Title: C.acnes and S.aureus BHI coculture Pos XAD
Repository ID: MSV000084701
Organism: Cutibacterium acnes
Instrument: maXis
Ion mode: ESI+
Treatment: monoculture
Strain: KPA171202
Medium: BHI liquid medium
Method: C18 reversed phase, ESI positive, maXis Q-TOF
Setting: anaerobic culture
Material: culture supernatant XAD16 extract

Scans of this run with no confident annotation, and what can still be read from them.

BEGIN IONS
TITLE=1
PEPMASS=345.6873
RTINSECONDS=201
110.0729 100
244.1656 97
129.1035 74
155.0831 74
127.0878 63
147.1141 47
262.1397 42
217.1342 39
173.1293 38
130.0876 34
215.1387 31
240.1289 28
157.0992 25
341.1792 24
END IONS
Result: Fragments with one fitting formula: 130.0876 C6H12NO2+, 129.1035 C6H13N2O+, 127.0878 C6H11N2O+. Formula: undetermined. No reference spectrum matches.

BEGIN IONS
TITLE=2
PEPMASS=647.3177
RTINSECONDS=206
583.3194 100 C25H43N8O8+ loss of CH4OS
647.3182 74 C26H47N8O9S+ precursor
584.3231 27
566.2924 17 C25H40N7O8+ loss of CH7NOS
244.1395 14
272.1363 14
229.1537 13
470.2346 10
255.1078 8 C9H19O8+
227.1140 6
556.2984 6 C25H42N5O9+ loss of CH5N3S
585.3239 5
567.2982 4
630.2986 4
END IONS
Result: Ion formula probably C26H47N8O9S+. Estimated probability 0.87.

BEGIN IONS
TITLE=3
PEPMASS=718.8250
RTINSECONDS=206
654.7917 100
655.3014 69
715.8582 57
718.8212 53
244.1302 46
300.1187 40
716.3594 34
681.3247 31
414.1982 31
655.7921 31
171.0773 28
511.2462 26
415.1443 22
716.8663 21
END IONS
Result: Formula: undetermined. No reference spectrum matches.

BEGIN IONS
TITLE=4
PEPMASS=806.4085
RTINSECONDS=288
245.1137 100
489.2341 31
229.1553 16 C11H21N2O3+
217.1339 15 C13H17N2O+
560.2711 11
246.1175 10
247.1435 10
392.1829 9
490.2372 9
806.4097 8 C41H56N7O10+ precursor
316.1653 7
562.3013 7
219.1493 7 C13H19N2O+
120.0821 6 C8H10N+
END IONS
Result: Tentatively CC(NC(=O)C(NC(=O)C(N)Cc1ccccc1)C(C)C)C(=O)N1CCCC1C(=O)NC(Cc1ccccc1)C(=O)N1CCCC1C(=O)NC(CCC(=O)O)C(=O)O or a related isomer (C41H55N7O10, [M+H]+). Likely class: Carboxylic acids and derivatives. Estimated probability 0.60.
Possible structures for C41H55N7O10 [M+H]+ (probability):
- 60% CC(NC(=O)C(NC(=O)C(N)Cc1ccccc1)C(C)C)C(=O)N1CCCC1C(=O)NC(Cc1ccccc1)C(=O)N1CCCC1C(=O)NC(CCC(=O)O)C(=O)O
- 40% something else

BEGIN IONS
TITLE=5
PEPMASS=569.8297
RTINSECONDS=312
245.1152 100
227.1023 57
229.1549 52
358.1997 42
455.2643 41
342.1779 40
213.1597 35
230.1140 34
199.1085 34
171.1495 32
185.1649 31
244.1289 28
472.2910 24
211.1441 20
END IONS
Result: Formula: undetermined. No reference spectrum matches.

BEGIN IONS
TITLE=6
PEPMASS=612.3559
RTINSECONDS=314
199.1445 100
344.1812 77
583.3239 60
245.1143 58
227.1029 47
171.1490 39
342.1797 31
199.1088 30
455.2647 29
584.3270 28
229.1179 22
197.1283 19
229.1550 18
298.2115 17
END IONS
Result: Formula: undetermined. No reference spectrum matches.

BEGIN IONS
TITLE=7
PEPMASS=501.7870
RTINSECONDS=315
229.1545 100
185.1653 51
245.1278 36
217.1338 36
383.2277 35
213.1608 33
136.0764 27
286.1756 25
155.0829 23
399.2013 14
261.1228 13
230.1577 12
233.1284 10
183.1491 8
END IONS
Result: Formula: undetermined. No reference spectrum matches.

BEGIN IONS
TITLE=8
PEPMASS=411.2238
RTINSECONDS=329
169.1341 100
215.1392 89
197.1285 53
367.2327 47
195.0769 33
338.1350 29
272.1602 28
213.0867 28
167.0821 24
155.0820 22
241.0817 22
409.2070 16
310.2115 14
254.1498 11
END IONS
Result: Tentative formulas, best first: C19H31N4O6+, score 0.08. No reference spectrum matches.
